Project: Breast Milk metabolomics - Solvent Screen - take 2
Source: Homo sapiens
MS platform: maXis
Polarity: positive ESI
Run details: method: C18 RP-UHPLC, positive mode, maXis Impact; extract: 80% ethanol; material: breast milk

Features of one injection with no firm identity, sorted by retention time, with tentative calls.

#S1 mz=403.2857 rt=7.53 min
[311.236:752] <C22H31O+ (C3H8O3 lost)>
[269.227:645] <C20H29+>
[199.146:625] <C15H19+>
[187.148:568] <C14H19+>
[185.131:887] <C14H17+>
[173.133:561] <C13H17+>
[171.117:709] <C13H15+>
[161.135:550]
[159.116:754] <C12H15+>
[145.102:1000] <C11H13+>
[141.069:522] <C11H9+>
[131.086:532] <C10H11+>
[129.070:889] <C10H9+>
[119.084:786] <C9H11+>
Annotation: Tentative composition C25H39O4+. Estimated probability 0.79.

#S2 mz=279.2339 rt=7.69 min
[149.097:118] <C10H13O+>
[145.101:125] <C11H13+>
[123.117:219] <C9H15+>
[121.101:141] <C9H13+>
[119.086:127] <C9H11+>
[109.101:744] <C8H13+>
[107.086:170] <C8H11+>
[105.070:213] <C8H9+>
[96.087:127]
[95.086:1000] <C7H11+>
[93.070:294] <C7H9+>
[91.055:185] <C7H7+>
[81.071:369] <C6H9+>
[79.056:187] <C6H7+>
Annotation: Probably FA 18:3, C18H30O2, as [M+H]+. Estimated probability 0.81.

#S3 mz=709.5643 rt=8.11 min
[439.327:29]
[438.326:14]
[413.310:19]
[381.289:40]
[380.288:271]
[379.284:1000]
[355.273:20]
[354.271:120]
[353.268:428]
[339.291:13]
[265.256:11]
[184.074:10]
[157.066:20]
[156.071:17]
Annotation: Candidate ion formulas, none certain: C41H78N2O5P+ 0.08. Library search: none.
